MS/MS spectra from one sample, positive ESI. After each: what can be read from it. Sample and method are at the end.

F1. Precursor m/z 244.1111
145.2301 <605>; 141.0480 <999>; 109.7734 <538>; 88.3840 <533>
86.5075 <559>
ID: Tentative composition C10H18N3O2S+. This scan alone may not settle the call. Some main peaks are unassigned, so the spectrum may be mixed. The spectrum may be mixed. RT 432 s. Collision energy 50.

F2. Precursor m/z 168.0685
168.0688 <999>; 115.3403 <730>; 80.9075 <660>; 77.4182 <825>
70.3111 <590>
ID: The ion is C5H14NO3S+. This scan alone may not settle the call. Some main peaks are unassigned, so the spectrum may be mixed. The spectrum may be mixed. RT 434 s. Collision energy 50.

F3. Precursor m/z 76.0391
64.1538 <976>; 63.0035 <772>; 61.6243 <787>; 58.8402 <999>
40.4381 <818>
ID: Tentative composition C2H6NO2+. This scan alone may not settle the call. Some main peaks are unassigned, so the spectrum may be mixed. RT 434 s. Collision energy 50.

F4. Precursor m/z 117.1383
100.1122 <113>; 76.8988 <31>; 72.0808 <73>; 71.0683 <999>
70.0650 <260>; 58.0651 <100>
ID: Tentative composition C6H17N2+. This scan alone may not settle the call. Some main peaks are unassigned, so the spectrum may be mixed. The spectrum may be mixed. RT 432 s. Collision energy 50.

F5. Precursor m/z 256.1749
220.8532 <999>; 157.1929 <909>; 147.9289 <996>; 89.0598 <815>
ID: The ion is C10H26NO6+. This ion alone may not settle the call. Some main peaks are unassigned, so the spectrum may be mixed. RT 434 s. Collision energy 50.

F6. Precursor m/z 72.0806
72.0807 <999> precursor; 57.0574 <52>; 55.0834 <59>; 55.0541 <288> C4H7+ (loss of NH3)
53.3434 <53>; 44.0494 <78> C2H6N+ (loss of C2H4)
ID: Ion C4H10N+, likely [M+H]+ of C4H9N; structure open. (p = 0.90). RT 434 s. Collision energy 50.
Ranked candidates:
Pyrrolidine, C1CCNC1 as [M+H]+, p=0.21
1-amino-2-methylpropan-2-ol, CC(C)(O)CN as [M+H-H2O]+, p=0.05
none of these, p=0.74

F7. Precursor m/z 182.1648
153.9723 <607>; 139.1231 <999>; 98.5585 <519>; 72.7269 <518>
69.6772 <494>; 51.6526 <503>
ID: The ion is C10H20N3+. This scan alone may not settle the call. Some main peaks are unassigned, so the spectrum may be mixed. RT 434 s. Collision energy 50.

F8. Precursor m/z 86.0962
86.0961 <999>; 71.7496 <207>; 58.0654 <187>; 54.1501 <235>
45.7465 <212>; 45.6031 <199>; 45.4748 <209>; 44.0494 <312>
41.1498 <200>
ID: The ion is C5H12N+. Possibly formed in the source. RT 432 s. Collision energy 50.

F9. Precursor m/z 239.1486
89.0599 <999> C4H9O2+; 65.5424 <198>
ID: The ion is C10H23O6+. This scan alone may not settle the call. (p = 0.96). RT 434 s. Collision energy 50.
Ranked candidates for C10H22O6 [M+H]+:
pentaethylene glycol, OCCOCCOCCOCCOCCO, p=0.33
none of these, p=0.67

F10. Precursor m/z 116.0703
116.0705 <285> precursor; 70.0650 <999> C4H8N+ (loss of CH2O2)
ID: Ion C5H10NO2+, likely [M+H]+ of C5H9NO2; structure open. Likely class: Carboxylic acids and derivatives. This scan alone may not settle the call. (p = 0.78). RT 433 s. Collision energy 50.
Ranked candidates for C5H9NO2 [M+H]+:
Proline, O=C(O)C1CCCN1, p=0.33
none of these, p=0.67

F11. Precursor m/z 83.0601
83.0603 <273> precursor; 64.8971 <31>; 42.0337 <999> C2H4N+ (loss of C2H3N)
ID: The ion is C4H7N2+. This scan alone may not settle the call. (p = 0.96). RT 433 s. Collision energy 50.

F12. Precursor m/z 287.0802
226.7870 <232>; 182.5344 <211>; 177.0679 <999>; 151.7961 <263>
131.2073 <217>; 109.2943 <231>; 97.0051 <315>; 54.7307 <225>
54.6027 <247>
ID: Ion C9H21O6P2+, likely [M+H]+ of C9H20O6P2; structure open. Some main peaks are unassigned, so the spectrum may be mixed. RT 432 s. Collision energy 50.

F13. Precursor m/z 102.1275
102.1275 <999> precursor; 87.2812 <64>; 74.0965 <148> C4H12N+ (loss of C2H4); 58.0652 <108> C3H8N+ (loss of C3H8)
45.7464 <63>
ID: Ion C6H16N+, likely [M+H]+ of C6H15N; structure open. (p = 0.91). RT 434 s. Collision energy 50.
Ranked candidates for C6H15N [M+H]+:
Triethylamine, CCN(CC)CC, p=0.49
none of these, p=0.51

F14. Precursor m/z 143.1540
135.7717 <194>; 100.1115 <999> C6H14N+ (loss of C2H5N); 72.0807 <450> C4H10N+ (loss of C4H9N); 60.5550 <199>
57.8659 <196>; 45.2956 <225>; 44.6881 <184>; 44.0493 <200> C2H6N+ (loss of C6H13N)
ID: The ion is C8H19N2+. (p = 0.98). RT 433 s. Collision energy 50.

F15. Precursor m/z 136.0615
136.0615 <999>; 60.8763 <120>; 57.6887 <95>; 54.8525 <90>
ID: The ion is C5H6N5+. This scan alone may not settle the call. RT 433 s. Collision energy 50.

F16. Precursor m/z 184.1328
184.1328 <999> precursor; 113.1070 <308>; 72.0809 <317> C4H10N+; 44.0493 <155> C2H6N+
ID: Ion C10H18NO2+, likely [M+H]+ of C10H17NO2; structure open. (p = 0.71) The spectrum may be mixed. RT 432 s. Collision energy 50.

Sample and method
Species: Homo sapiens (uninfected)
Acquired on: Thermo Orbitrap Exploris 240
Material: red blood cells
Time: 12 h
Health: uninfected
Dose: 41 µM
Run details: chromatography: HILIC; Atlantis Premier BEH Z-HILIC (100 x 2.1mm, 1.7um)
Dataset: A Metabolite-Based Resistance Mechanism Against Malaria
